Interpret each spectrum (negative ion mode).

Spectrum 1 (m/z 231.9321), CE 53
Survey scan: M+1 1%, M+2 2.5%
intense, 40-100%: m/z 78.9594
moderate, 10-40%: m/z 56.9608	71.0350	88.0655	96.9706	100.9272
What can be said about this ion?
Likely inorganic or metal-containing ion. A better scan would help confirm this. (p = 0.78). tR 785 s.

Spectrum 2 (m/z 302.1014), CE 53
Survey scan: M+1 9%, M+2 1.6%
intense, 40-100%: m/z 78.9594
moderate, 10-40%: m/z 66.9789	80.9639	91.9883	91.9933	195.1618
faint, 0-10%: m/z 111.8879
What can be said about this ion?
Ion C9H21NO8P-, likely [M+CH3COO]- of C7H18NO6P; structure open. Another ion of the same compound would help confirm this. (p = 0.79). tR 807 s.
Assigned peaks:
- 78.9594 O3P-

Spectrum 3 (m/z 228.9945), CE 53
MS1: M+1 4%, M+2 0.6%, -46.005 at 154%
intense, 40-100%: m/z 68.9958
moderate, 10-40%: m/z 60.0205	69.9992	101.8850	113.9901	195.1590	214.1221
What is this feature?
Best ion formula, uncertain: C4H3F6O4-. A better scan would help confirm this. Much of the strong signal is not assigned to this ion. tR 807 s.

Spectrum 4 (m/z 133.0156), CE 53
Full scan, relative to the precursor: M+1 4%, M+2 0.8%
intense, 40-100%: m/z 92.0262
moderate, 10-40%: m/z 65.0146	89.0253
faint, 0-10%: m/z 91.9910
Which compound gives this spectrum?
Best ion formula, uncertain: C5HN4O-. Much of the strong signal is not assigned to this ion. tR 826 s.

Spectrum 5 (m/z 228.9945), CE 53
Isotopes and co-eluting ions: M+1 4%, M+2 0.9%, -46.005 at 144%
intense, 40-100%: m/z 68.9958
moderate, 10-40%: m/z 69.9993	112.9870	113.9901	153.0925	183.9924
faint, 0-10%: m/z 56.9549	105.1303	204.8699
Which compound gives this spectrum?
Composition C4H3F6O4-; not identified further. A better scan would help confirm this. tR 858 s.

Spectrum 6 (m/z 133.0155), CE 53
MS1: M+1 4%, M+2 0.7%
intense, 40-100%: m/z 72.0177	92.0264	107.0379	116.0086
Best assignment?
Best ion formula, uncertain: C5HN4O-. A better scan would help confirm this. Much of the strong signal is not assigned to this ion. tR 884 s.

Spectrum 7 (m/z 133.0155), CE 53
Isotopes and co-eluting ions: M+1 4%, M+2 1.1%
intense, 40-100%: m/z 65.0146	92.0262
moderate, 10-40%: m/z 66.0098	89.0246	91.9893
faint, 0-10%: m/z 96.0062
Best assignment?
Best ion formula, uncertain: C5HN4O-. Much of the strong signal is not assigned to this ion. tR 887 s.

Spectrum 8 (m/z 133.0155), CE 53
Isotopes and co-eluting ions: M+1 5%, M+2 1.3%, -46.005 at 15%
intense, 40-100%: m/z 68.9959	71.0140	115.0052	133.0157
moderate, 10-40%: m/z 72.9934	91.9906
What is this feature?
Best ion formula, uncertain: C5HN4O-. A better scan would help confirm this. tR 970 s.

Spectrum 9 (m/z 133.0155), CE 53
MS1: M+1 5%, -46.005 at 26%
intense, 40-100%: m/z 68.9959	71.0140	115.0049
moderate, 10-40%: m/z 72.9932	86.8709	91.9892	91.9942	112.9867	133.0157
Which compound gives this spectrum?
Best ion formula, uncertain: C5HN4O-. A better scan would help confirm this. tR 993 s.

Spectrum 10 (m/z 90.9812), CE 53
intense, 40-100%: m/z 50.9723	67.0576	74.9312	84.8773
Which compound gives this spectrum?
Likely inorganic or metal-containing ion. (p = 0.65) The spectrum may be mixed. tR 993 s.

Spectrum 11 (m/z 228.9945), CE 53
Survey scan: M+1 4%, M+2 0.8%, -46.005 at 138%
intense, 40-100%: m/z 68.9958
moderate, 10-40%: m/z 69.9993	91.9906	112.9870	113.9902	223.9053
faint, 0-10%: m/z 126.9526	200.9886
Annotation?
Best ion formula, uncertain: C4H3F6O4-. A better scan would help confirm this. (p = 0.82). tR 1415 s.
Assigned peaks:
- 68.9958 CF3-

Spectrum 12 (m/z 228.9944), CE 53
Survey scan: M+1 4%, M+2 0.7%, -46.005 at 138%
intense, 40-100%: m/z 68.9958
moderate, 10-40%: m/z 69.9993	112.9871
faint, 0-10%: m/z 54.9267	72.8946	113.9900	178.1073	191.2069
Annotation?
Best ion formula, uncertain: C4H3F6O4-. A better scan would help confirm this. (p = 0.83). tR 1466 s.
Assigned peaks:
- 68.9958 CF3-

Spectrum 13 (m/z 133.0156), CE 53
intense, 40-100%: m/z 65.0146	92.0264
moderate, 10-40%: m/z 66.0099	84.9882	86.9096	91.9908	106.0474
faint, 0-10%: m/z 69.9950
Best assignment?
Best ion formula, uncertain: C5HN4O-. Much of the strong signal is not assigned to this ion. The spectrum may be mixed. tR 1688 s.

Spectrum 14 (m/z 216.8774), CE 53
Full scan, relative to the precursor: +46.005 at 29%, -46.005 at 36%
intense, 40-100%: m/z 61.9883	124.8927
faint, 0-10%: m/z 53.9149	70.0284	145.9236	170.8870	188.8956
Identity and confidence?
Likely inorganic or metal-containing ion. (p = 0.80). tR 1733 s.

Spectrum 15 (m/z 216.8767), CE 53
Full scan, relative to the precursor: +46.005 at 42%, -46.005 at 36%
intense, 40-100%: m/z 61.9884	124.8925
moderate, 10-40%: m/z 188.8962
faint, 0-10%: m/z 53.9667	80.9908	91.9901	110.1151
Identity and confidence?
Likely inorganic or metal-containing ion. (p = 0.80). tR 1736 s.

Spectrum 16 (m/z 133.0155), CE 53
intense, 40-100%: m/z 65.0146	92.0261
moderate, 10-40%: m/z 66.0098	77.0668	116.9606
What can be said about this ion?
Best ion formula, uncertain: C5HN4O-. Much of the strong signal is not assigned to this ion. The spectrum may be mixed. tR 1739 s.

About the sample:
Mass spectrometer: Thermo Q Exactive Orbitrap
Run details: run type: pooled QC; material: Duodenum; treatment group: Quality Control; chromatography: HILIC; Merck SeQuant ZIC-HILIC (150 x 2.1 mm, 5 µm); sample source: Quality Control
Title: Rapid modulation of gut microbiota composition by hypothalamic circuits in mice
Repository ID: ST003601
